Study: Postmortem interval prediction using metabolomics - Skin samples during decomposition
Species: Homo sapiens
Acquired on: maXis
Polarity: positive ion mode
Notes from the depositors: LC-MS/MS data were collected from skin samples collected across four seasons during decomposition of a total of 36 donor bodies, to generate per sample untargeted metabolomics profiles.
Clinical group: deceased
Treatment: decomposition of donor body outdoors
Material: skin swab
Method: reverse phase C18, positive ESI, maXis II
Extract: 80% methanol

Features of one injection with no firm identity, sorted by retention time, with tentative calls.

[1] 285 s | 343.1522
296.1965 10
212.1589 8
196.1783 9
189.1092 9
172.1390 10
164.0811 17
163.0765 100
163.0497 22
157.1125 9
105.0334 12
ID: Tentatively Di(propylene glycol) dibenzoate, CC(COCC(C)OC(=O)c1ccccc1)OC(=O)c1ccccc1 or a related isomer (C20H22O5, [M+H]+). Confidence 0.63.
Candidates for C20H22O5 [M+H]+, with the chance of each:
  0.43 Di(propylene glycol) dibenzoate, CC(COCC(C)OC(=O)c1ccccc1)OC(=O)c1ccccc1
  0.57 something else
Peak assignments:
  m/z 105.0334 C7H5O+
  m/z 163.0765 C10H11O2+

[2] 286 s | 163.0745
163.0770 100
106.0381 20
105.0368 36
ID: Best ion formula, uncertain: C10H11O2+. This scan alone may not settle the call.

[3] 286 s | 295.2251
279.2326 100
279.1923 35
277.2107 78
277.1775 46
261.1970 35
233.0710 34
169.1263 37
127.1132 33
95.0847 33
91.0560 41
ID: Fragments with one fitting formula: 127.1132 C8H15O+.

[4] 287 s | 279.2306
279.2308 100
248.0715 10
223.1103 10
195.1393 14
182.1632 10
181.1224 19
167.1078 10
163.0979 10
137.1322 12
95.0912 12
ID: Tentatively the lipid FA 18:3 (C18H30O2, [M+H]+).

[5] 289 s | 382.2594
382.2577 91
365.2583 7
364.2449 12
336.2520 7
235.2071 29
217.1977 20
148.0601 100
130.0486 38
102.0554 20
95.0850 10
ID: C21H36NO5+; most likely C21H35NO5 as [M+H]+. No structure assigned. Class: Carboxylic acids and derivatives. Confidence 0.89.
Peak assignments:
  m/z 95.0850 C7H11+
  m/z 102.0554 C4H8NO2+
  m/z 130.0486 C5H8NO3+
  m/z 148.0601 C5H10NO4+
  m/z 235.2071 C16H27O+
  m/z 336.2520 C20H34NO3+ (loss of CH2O2)
  m/z 364.2449 C21H34NO4+ (loss of H2O)
  m/z 382.2577 precursor

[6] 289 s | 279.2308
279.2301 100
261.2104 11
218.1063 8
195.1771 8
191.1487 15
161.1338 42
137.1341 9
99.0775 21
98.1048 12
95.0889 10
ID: Best ion formula, uncertain: C18H31O2+.

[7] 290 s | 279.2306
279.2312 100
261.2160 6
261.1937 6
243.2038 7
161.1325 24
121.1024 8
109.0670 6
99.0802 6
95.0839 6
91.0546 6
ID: Best ion formula, uncertain: C18H31O2+.

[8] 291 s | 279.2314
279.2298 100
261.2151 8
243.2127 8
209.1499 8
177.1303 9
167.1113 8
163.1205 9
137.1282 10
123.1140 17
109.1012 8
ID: Ion formula C18H31O2+; adduct and structure open. This scan alone may not settle the call.

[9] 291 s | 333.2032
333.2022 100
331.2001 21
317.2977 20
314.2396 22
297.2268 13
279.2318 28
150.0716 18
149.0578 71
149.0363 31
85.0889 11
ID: Best ion formula, uncertain: C20H29O4+. This scan alone may not settle the call. Much of the strong signal is not assigned to this ion.

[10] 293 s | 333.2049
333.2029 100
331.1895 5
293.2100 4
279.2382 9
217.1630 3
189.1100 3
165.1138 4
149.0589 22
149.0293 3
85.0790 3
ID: Best ion formula, uncertain: C20H29O4+.

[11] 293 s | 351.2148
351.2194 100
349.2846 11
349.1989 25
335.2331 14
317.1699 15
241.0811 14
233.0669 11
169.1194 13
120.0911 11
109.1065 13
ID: Best ion formula, uncertain: C20H31O5+. This scan alone may not settle the call.

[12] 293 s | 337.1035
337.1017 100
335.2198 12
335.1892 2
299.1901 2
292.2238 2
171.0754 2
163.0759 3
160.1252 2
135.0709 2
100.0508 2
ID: Best ion formula, uncertain: C18H18NaO5+. Another ion of the same compound would help confirm this.

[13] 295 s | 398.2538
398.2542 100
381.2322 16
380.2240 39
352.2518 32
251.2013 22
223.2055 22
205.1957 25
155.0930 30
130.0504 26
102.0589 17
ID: Mass differences fit CH2O2 to 352.2518.

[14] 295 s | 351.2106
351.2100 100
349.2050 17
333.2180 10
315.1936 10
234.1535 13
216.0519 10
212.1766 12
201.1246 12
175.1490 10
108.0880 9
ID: Not annotated.

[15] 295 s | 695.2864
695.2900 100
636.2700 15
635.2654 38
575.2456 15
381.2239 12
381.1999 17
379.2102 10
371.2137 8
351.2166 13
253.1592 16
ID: Best ion formula, uncertain: C32H48NaO15+. Confidence 0.57.
Peak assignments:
  m/z 381.1999 C22H30NaO4+
  m/z 635.2654 C30H44NaO13+ (loss of C2H4O2)
  m/z 695.2900 precursor

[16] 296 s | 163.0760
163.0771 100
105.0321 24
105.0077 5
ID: C10H11O2+; most likely C10H10O2 as [M+H]+. No structure assigned. This scan alone may not settle the call. Confidence 0.81.
Candidates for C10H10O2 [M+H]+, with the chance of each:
  0.24 Benzoylacetone, CC(=O)CC(=O)c1ccccc1
  0.16 1-(7-methoxycyclohepta-1,3,4,6-tetraen-1-yl)ethanone, COC1=CC=C=CC=C1C(C)=O
  0.10 Allyl benzoate, C=CCOC(=O)c1ccccc1
  0.50 something else
Peak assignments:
  m/z 105.0321 C7H5O+ (loss of C3H6O)
  m/z 163.0771 precursor

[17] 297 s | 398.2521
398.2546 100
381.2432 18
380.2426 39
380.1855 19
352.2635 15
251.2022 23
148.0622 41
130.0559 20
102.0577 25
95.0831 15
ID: Best ion formula, uncertain: C21H36NO6+.

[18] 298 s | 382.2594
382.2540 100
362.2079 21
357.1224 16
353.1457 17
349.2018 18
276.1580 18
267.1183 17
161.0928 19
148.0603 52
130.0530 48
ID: No annotation.

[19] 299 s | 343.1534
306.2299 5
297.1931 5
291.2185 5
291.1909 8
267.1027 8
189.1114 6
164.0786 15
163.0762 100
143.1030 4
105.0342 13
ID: Likely Di(propylene glycol) dibenzoate, CC(COCC(C)OC(=O)c1ccccc1)OC(=O)c1ccccc1 (C20H22O5, [M+H]+). Confidence 0.80.
Candidates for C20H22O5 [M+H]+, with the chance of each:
  0.80 Di(propylene glycol) dibenzoate, CC(COCC(C)OC(=O)c1ccccc1)OC(=O)c1ccccc1
  0.12 2-(2-benzoyloxypropoxy)propyl benzoate, CC(COC(=O)c1ccccc1)OCC(C)OC(=O)c1ccccc1
  0.08 something else
Peak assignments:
  m/z 105.0342 C7H5O+ benzoyl
  m/z 163.0762 C10H11O2+
  m/z 189.1114 C9H17O4+
  m/z 267.1027 C17H15O3+ (loss of C3H8O2)

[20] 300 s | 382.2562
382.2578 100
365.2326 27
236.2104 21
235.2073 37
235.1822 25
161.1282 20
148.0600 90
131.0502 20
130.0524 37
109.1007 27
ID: Best ion formula, uncertain: C21H36NO5+. This scan alone may not settle the call.

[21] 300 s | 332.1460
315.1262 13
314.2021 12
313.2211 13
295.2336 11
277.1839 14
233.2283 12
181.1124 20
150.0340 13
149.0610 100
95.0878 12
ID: Best ion formula, uncertain: C18H22NO5+. This scan alone may not settle the call. Confidence 0.89.
Peak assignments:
  m/z 149.0610 C9H9O2+
  m/z 315.1262 C18H19O5+ (loss of NH3)

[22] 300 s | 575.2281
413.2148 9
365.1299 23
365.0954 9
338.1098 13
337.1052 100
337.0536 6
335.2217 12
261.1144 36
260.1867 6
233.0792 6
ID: C31H36NaO9+; most likely C31H36O9 as [M+Na]+. No structure assigned. This scan alone may not settle the call. Confidence 0.72.
Peak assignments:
  m/z 261.1144 C15H17O4+

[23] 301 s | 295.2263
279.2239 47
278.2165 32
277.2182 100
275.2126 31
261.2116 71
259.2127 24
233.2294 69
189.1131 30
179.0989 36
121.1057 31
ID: Mass differences fit H2O to 277.2182.

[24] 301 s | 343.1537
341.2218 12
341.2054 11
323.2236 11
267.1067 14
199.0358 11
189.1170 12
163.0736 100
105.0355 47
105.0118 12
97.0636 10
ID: Ion formula C20H23O5+; adduct and structure open. This scan alone may not settle the call. Much of the strong signal is not assigned to this ion.

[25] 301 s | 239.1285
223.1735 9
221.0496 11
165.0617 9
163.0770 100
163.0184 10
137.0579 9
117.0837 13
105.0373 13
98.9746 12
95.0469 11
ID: C13H19O4+; most likely C13H18O4 as [M+H]+. No structure assigned. Class: Benzene and substituted derivatives. This scan alone may not settle the call. Confidence 0.91.
Candidates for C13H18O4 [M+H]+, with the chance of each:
  0.30 1-(2-hydroxypropoxy)propan-2-yl benzoate, CC(O)COCC(C)OC(=O)c1ccccc1
  0.11 3-(3-hydroxypropoxy)propyl benzoate, O=C(OCCCOCCCO)c1ccccc1
  0.05 2-(2-hydroxypropoxy)propyl benzoate, CC(O)COC(C)COC(=O)c1ccccc1
  0.05 1-(1-hydroxypropan-2-yloxy)propan-2-yl benzoate, CC(CO)OCC(C)OC(=O)c1ccccc1
  0.03 2-(1-hydroxypropan-2-yloxy)propyl benzoate, CC(CO)OC(C)COC(=O)c1ccccc1
  0.46 something else
Peak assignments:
  m/z 163.0770 C10H11O2+ (loss of C3H8O2)

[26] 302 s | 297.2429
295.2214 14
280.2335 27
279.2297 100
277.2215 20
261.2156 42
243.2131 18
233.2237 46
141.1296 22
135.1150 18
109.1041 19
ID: Best ion formula, uncertain: C18H33O3+. Much of the strong signal is not assigned to this ion.

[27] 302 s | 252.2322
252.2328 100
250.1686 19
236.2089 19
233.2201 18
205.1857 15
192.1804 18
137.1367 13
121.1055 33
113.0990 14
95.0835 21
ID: Best ion formula, uncertain: C16H30NO+. This scan alone may not settle the call. Much of the strong signal is not assigned to this ion.

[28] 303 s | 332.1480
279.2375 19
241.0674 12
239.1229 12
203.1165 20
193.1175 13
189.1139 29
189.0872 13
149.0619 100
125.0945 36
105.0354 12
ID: Best ion formula, uncertain: C18H22NO5+. Much of the strong signal is not assigned to this ion.

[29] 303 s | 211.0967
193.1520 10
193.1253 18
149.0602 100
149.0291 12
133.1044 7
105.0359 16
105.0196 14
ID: Likely 2-(2-Hydroxyethoxy)ethyl benzoate, O=C(OCCOCCO)c1ccccc1 (C11H14O4, [M+H]+). This scan alone may not settle the call. Confidence 0.77.
Candidates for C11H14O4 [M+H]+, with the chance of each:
  0.77 2-(2-Hydroxyethoxy)ethyl benzoate, O=C(OCCOCCO)c1ccccc1
  0.23 something else
Peak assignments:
  m/z 105.0196 C3H5O4+
  m/z 149.0602 C9H9O2+ (loss of C2H6O2)

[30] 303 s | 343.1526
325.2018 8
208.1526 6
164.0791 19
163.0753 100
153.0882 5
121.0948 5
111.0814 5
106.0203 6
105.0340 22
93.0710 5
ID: Tentatively Di(propylene glycol) dibenzoate, CC(COCC(C)OC(=O)c1ccccc1)OC(=O)c1ccccc1 (C20H22O5, [M+H]+). Confidence 0.57.
Candidates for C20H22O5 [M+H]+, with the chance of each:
  0.57 Di(propylene glycol) dibenzoate, CC(COCC(C)OC(=O)c1ccccc1)OC(=O)c1ccccc1
  0.08 2-(2-benzoyloxypropoxy)propyl benzoate, CC(COC(=O)c1ccccc1)OCC(C)OC(=O)c1ccccc1
  0.06 3-(3-benzoyloxypropoxy)propyl benzoate, O=C(OCCCOCCCOC(=O)c1ccccc1)c1ccccc1
  0.29 something else
Peak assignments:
  m/z 93.0710 C7H9+
  m/z 105.0340 C7H5O+
  m/z 111.0814 C7H11O+
  m/z 163.0753 C10H11O2+

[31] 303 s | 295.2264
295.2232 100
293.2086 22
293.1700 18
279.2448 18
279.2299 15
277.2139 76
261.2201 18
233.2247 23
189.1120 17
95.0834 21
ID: Tentative formulas, best first: C18H31O3+, score 0.92. Top candidate: [M+H]+ of C18H30O3. Under C18H31O3+: peaks explained: 277.2139 C18H29O2+, 233.2247 C17H29+.

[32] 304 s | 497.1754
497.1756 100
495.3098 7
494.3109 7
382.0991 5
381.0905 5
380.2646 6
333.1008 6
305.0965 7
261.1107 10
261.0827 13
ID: Ion formula C25H30NaO9+; adduct and structure open. This scan alone may not settle the call.

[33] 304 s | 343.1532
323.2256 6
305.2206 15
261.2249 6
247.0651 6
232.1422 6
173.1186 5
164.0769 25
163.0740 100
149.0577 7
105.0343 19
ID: Tentatively Di(propylene glycol) dibenzoate, CC(COCC(C)OC(=O)c1ccccc1)OC(=O)c1ccccc1 (C20H22O5, [M+H]+). Confidence 0.54.
Candidates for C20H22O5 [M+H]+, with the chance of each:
  0.54 Di(propylene glycol) dibenzoate, CC(COCC(C)OC(=O)c1ccccc1)OC(=O)c1ccccc1
  0.05 3-(3-benzoyloxypropoxy)propyl benzoate, O=C(OCCCOCCCOC(=O)c1ccccc1)c1ccccc1
  0.03 2-(2-benzoyloxypropoxy)propyl benzoate, CC(COC(=O)c1ccccc1)OCC(C)OC(=O)c1ccccc1
  0.38 something else
Peak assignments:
  m/z 105.0343 C7H5O+
  m/z 163.0740 C10H11O2+
  m/z 173.1186 C9H17O3+

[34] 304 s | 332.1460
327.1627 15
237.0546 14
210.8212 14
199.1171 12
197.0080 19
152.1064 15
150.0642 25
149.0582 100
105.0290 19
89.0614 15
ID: Best ion formula, uncertain: C18H22NO5+. This scan alone may not settle the call. Confidence 0.90.
Peak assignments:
  m/z 149.0582 C9H9O2+
  m/z 152.1064 C9H14NO+
  m/z 237.0546 C15H9O3+ (loss of C3H13NO2)
